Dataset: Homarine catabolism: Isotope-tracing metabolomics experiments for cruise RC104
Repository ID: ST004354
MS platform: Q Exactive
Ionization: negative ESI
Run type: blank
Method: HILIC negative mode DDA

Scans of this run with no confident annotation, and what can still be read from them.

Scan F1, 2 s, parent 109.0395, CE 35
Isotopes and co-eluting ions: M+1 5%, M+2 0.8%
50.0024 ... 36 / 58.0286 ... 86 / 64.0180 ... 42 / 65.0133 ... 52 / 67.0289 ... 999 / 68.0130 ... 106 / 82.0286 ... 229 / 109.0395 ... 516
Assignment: Mass differences fit HCN to 82.0286, C2H2O to 67.0289.

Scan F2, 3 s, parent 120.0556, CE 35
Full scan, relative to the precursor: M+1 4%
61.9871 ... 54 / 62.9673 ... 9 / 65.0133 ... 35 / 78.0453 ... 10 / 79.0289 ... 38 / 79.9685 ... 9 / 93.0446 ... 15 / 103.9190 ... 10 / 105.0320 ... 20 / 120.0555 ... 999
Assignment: Mass differences fit HCN to 93.0446, C2H2O to 78.0453.

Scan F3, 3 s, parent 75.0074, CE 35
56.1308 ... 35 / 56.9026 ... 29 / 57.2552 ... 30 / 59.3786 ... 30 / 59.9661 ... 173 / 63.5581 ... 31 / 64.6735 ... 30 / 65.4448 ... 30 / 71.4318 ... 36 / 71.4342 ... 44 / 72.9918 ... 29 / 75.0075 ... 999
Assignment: Reads as inorganic or metal-containing ion. This scan alone may not settle the call. Confidence 0.78.

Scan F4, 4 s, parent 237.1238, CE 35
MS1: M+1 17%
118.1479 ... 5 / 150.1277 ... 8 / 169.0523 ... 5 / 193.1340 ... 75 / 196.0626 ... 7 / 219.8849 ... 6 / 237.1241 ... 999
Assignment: Composition C12H17N2O3-; not identified further. This scan alone may not settle the call.

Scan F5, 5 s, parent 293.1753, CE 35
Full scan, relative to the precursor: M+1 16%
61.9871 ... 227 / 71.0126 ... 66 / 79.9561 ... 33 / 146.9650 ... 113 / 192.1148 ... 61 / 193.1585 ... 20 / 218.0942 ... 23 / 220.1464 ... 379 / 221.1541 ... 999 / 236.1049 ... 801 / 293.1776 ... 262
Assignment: Composition C17H25O4-; not identified further. This scan alone may not settle the call.

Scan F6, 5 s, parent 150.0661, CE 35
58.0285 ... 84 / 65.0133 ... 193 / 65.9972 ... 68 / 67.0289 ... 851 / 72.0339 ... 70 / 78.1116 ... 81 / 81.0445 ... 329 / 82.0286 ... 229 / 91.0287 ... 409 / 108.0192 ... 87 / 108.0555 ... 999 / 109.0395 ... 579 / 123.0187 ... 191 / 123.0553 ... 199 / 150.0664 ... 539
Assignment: Mass differences fit HCN to 123.0553, C2H2O to 108.0555.

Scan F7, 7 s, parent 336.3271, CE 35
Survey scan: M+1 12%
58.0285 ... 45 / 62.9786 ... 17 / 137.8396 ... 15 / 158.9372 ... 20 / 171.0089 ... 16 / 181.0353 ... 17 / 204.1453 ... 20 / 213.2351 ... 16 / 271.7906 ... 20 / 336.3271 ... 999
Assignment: Tentative composition C22H42NO-. This scan alone may not settle the call.

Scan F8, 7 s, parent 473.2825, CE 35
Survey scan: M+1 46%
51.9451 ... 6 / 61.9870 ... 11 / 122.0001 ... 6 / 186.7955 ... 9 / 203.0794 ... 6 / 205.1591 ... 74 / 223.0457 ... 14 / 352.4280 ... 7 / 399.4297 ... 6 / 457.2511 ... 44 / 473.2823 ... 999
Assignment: Tentative composition C28H42O4P-. This scan alone may not settle the call.

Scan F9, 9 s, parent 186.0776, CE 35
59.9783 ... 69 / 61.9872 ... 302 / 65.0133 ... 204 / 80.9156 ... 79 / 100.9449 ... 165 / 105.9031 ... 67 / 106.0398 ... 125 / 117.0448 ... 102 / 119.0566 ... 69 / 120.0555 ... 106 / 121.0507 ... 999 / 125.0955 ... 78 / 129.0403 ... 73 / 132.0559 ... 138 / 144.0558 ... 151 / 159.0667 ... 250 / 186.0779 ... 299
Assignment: Tentative composition C9H8N5-. This scan alone may not settle the call.

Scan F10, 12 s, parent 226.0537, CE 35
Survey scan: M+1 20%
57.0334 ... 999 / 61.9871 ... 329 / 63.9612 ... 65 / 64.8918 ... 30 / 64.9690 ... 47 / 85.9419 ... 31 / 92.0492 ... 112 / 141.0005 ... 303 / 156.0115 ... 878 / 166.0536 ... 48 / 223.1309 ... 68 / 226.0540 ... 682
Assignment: Tentative composition C10H12NO3S-.

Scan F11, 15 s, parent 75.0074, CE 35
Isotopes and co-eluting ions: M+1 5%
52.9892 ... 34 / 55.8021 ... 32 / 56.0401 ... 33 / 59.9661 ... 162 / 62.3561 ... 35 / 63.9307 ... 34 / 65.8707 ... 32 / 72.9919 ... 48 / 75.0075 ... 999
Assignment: Reads as inorganic or metal-containing ion. This scan alone may not settle the call. Confidence 0.78.

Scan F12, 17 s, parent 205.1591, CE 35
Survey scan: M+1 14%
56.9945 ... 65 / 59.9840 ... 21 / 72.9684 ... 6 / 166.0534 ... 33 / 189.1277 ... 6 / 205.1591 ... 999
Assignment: Tentative composition C14H21O-. This scan alone may not settle the call.

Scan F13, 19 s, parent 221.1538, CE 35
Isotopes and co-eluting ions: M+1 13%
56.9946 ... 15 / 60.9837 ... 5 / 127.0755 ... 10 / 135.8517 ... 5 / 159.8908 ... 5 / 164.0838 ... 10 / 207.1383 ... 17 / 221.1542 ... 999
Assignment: Tentative composition C14H21O2-. This scan alone may not settle the call.

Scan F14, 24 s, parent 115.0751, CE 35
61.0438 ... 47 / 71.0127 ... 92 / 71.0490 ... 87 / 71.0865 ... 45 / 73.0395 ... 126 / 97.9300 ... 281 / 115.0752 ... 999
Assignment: Mass differences fit CO2 to 71.0865, 3 H2O to 61.0438. Low-mass fragments fit 71.0865 C5H11-.

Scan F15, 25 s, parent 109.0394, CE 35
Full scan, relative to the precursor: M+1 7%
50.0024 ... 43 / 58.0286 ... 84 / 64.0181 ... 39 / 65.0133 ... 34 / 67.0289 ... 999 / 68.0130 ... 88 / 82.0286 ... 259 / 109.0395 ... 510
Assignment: Mass differences fit HCN to 82.0286, C2H2O to 67.0289.

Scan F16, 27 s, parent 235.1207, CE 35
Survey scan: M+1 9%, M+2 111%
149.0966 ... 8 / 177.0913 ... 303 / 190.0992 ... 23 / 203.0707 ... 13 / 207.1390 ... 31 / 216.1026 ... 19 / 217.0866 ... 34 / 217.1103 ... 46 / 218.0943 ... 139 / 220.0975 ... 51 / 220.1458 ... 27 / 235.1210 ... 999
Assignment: Mass differences fit NH3 to 218.0943, H2O to 217.1103.

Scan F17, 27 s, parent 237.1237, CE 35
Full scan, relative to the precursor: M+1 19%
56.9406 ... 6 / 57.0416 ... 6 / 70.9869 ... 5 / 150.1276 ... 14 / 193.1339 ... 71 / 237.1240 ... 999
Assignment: Composition C12H17N2O3-; not identified further. This scan alone may not settle the call.

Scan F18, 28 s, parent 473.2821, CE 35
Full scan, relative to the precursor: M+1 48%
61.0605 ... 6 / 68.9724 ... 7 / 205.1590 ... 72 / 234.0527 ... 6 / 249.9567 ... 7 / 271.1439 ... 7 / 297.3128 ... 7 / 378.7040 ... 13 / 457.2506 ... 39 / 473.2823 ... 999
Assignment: Tentative composition C28H42O4P-. This scan alone may not settle the call.

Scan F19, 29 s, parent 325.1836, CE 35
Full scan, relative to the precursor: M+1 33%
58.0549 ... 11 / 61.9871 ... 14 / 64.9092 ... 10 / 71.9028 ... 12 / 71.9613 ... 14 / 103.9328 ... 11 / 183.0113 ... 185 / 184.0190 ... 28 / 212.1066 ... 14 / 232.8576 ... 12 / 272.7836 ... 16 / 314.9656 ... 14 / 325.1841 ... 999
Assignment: Tentative composition C18H29O3S-.

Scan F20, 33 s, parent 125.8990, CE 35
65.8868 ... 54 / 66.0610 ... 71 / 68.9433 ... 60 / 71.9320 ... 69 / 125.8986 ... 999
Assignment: Reads as inorganic or metal-containing ion. Confidence 0.65. The spectrum may be mixed.

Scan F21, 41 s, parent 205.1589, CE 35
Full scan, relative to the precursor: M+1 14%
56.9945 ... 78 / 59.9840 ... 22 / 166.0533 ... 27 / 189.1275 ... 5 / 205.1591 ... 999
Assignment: Tentative composition C14H21O-. May be an in-source fragment.

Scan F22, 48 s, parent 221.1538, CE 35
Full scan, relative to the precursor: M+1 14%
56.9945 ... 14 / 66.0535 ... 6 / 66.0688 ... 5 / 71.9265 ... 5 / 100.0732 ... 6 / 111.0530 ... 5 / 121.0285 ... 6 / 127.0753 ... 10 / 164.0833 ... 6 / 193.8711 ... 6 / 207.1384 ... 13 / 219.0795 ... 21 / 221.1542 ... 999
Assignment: Composition C14H21O2-; not identified further. This scan alone may not settle the call.
